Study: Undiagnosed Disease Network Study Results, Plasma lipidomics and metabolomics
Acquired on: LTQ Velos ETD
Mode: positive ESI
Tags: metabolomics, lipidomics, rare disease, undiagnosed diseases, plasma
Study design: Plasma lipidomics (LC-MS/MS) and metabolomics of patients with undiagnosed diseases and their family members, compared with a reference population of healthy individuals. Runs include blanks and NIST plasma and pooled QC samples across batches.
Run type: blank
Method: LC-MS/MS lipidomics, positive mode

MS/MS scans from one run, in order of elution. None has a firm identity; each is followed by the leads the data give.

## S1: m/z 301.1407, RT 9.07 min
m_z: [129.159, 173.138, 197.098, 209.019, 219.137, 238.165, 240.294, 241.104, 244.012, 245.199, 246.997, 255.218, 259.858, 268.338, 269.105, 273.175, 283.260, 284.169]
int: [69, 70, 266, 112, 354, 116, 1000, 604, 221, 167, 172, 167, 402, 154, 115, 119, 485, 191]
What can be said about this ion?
Best ion formula, uncertain: C16H22NaO4+. This scan alone may not settle the call. Much of the strong signal is not assigned to this ion.

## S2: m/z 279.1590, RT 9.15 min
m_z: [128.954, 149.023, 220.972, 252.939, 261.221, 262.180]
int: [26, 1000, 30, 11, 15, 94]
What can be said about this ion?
C16H23O4+; most likely C16H22O4 as [M+H]+. No structure assigned. Likely class: Benzene and substituted derivatives.
Structure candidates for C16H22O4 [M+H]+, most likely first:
- Dibutyl phthalate, CCCCOC(=O)c1ccccc1C(=O)OCCCC (30%)
- Diisobutyl phthalate, CC(C)COC(=O)c1ccccc1C(=O)OCC(C)C (11%)
- MEHP, CCCCC(CC)COC(=O)c1ccccc1C(=O)O (7%)
- Octyl hydrogen phthalate, CCCCCCCCOC(=O)c1ccccc1C(=O)O (5%)
- not listed (47%)

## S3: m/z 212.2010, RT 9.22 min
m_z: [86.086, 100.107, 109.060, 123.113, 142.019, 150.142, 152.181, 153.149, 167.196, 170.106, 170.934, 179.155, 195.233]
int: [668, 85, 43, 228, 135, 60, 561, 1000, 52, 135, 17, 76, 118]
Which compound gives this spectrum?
Best ion formula, uncertain: C13H26NO+. This scan alone may not settle the call. Much of the strong signal is not assigned to this ion.

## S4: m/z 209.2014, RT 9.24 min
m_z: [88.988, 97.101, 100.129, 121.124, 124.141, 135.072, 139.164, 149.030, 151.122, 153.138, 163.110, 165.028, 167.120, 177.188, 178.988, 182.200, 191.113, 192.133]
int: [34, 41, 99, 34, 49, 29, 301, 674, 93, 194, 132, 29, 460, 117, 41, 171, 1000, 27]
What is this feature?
Best ion formula, uncertain: C13H25N2+. This scan alone may not settle the call. Much of the strong signal is not assigned to this ion.

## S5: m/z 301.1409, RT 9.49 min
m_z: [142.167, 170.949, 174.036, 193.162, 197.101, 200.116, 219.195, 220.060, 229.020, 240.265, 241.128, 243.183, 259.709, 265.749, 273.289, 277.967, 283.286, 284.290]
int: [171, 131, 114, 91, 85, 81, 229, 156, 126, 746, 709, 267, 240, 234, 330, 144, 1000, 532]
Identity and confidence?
Best ion formula, uncertain: C16H22NaO4+. This scan alone may not settle the call. Much of the strong signal is not assigned to this ion.

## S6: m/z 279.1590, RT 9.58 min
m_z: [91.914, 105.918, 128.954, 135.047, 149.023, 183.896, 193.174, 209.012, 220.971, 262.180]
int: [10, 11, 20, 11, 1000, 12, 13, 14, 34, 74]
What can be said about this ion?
C16H23O4+; most likely C16H22O4 as [M+H]+. No structure assigned. Likely class: Benzene and substituted derivatives. This scan alone may not settle the call.
Structure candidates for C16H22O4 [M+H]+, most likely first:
- Diisobutyl phthalate, CC(C)COC(=O)c1ccccc1C(=O)OCC(C)C (27%)
- Dibutyl phthalate, CCCCOC(=O)c1ccccc1C(=O)OCCCC (5%)
- Octyl hydrogen phthalate, CCCCCCCCOC(=O)c1ccccc1C(=O)O (5%)
- not listed (63%)

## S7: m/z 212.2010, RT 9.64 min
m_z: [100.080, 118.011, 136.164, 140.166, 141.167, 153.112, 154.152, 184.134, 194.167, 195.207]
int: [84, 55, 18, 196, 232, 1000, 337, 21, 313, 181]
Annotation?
Best ion formula, uncertain: C13H26NO+. Much of the strong signal is not assigned to this ion.

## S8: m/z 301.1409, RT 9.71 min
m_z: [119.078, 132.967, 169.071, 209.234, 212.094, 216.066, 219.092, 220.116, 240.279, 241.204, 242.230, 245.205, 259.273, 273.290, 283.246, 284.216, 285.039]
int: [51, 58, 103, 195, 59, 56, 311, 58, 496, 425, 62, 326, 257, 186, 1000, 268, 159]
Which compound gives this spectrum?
Best ion formula, uncertain: C16H22NaO4+. This scan alone may not settle the call. Much of the strong signal is not assigned to this ion.

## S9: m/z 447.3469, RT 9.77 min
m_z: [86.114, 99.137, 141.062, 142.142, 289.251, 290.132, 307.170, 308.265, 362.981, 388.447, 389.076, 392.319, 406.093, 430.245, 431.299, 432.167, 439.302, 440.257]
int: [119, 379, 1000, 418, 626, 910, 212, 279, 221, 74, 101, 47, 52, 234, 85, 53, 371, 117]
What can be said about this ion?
Best ion formula, uncertain: C28H47O4+. Much of the strong signal is not assigned to this ion.

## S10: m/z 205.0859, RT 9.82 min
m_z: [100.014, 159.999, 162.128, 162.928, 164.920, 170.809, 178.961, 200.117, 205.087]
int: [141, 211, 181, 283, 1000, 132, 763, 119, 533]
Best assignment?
Likely inorganic or metal-containing ion.

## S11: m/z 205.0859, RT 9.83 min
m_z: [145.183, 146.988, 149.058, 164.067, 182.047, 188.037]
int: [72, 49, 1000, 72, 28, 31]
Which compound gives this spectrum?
Best ion formula, uncertain: C12H13O3+. This scan alone may not settle the call. Much of the strong signal is not assigned to this ion.

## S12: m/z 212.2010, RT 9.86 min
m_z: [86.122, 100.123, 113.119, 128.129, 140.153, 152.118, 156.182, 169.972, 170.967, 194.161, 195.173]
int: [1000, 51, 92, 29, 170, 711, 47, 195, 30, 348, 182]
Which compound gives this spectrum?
Best ion formula, uncertain: C13H26NO+. This scan alone may not settle the call. Much of the strong signal is not assigned to this ion.

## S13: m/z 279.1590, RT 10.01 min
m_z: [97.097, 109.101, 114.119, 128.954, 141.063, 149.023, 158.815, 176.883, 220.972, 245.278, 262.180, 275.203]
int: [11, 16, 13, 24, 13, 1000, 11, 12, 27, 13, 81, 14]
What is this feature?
C16H23O4+; most likely C16H22O4 as [M+H]+. No structure assigned. Likely class: Benzene and substituted derivatives. This scan alone may not settle the call.
Structure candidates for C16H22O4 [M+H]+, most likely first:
- Dibutyl phthalate, CCCCOC(=O)c1ccccc1C(=O)OCCCC (42%)
- Diisobutyl phthalate, CC(C)COC(=O)c1ccccc1C(=O)OCC(C)C (5%)
- Octyl hydrogen phthalate, CCCCCCCCOC(=O)c1ccccc1C(=O)O (4%)
- not listed (49%)

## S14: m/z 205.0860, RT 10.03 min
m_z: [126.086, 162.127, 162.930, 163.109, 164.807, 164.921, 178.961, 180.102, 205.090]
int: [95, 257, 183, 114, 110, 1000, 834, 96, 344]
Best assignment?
Likely inorganic or metal-containing ion.

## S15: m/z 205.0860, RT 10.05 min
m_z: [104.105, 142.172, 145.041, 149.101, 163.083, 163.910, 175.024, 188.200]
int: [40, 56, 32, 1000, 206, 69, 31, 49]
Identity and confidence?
Best ion formula, uncertain: C12H13O3+. This scan alone may not settle the call. Much of the strong signal is not assigned to this ion.

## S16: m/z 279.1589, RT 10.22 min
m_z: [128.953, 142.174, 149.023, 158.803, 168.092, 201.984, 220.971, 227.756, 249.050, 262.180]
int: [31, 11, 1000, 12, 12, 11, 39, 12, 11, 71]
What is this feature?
C16H23O4+; most likely C16H22O4 as [M+H]+. No structure assigned. Likely class: Benzene and substituted derivatives. This scan alone may not settle the call.
Structure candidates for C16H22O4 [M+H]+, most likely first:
- Dibutyl phthalate, CCCCOC(=O)c1ccccc1C(=O)OCCCC (30%)
- Diisobutyl phthalate, CC(C)COC(=O)c1ccccc1C(=O)OCC(C)C (6%)
- Octyl hydrogen phthalate, CCCCCCCCOC(=O)c1ccccc1C(=O)O (3%)
- not listed (61%)

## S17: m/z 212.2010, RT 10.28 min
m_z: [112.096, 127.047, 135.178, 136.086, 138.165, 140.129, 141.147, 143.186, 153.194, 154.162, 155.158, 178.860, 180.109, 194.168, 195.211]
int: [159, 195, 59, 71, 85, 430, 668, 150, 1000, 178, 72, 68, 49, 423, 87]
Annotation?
Best ion formula, uncertain: C13H26NO+. This scan alone may not settle the call. Much of the strong signal is not assigned to this ion.

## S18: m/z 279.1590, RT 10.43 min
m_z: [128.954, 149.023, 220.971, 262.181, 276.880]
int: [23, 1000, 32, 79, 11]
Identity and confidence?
C16H23O4+; most likely C16H22O4 as [M+H]+. No structure assigned. Likely class: Benzene and substituted derivatives.
Structure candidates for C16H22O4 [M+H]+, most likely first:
- Dibutyl phthalate, CCCCOC(=O)c1ccccc1C(=O)OCCCC (30%)
- Diisobutyl phthalate, CC(C)COC(=O)c1ccccc1C(=O)OCC(C)C (11%)
- MEHP, CCCCC(CC)COC(=O)c1ccccc1C(=O)O (7%)
- Octyl hydrogen phthalate, CCCCCCCCOC(=O)c1ccccc1C(=O)O (5%)
- not listed (47%)

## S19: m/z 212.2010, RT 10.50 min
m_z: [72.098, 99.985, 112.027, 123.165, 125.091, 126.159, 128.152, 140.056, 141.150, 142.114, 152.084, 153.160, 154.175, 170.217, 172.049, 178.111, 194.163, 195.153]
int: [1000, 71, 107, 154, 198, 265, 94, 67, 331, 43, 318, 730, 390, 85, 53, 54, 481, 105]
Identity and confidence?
Best ion formula, uncertain: C13H26NO+. This scan alone may not settle the call. Much of the strong signal is not assigned to this ion.

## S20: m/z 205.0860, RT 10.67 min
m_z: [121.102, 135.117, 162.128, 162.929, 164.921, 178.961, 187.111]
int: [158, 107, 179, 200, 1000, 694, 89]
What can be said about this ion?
Likely inorganic or metal-containing ion.

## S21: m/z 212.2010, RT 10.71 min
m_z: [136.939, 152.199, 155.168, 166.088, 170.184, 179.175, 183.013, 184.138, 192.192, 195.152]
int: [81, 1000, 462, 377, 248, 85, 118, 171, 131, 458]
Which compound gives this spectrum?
Best ion formula, uncertain: C13H26NO+. Much of the strong signal is not assigned to this ion.

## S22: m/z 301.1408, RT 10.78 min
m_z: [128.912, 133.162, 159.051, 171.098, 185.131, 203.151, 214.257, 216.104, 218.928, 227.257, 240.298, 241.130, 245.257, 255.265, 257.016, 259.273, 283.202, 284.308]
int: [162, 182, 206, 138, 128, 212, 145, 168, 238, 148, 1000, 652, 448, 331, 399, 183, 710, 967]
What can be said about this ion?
Best ion formula, uncertain: C16H22NaO4+. This scan alone may not settle the call. Much of the strong signal is not assigned to this ion.

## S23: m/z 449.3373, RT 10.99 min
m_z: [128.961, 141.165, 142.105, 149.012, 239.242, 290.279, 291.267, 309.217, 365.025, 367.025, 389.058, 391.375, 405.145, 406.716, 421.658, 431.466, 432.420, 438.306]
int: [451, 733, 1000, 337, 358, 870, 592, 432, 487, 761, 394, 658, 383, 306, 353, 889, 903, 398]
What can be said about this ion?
Best ion formula, uncertain: C26H45N2O4+. This scan alone may not settle the call. Much of the strong signal is not assigned to this ion.

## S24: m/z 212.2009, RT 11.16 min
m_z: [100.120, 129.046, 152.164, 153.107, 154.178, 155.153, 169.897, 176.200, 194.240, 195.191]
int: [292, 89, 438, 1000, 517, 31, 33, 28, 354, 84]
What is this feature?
Best ion formula, uncertain: C13H26NO+. Much of the strong signal is not assigned to this ion.

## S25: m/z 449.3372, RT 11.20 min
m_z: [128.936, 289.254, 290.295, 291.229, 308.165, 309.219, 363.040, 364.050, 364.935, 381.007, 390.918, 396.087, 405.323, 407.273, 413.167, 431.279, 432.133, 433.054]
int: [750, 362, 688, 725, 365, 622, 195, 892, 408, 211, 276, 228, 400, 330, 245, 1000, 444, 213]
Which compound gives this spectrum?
Best ion formula, uncertain: C26H45N2O4+. This scan alone may not settle the call. Much of the strong signal is not assigned to this ion.
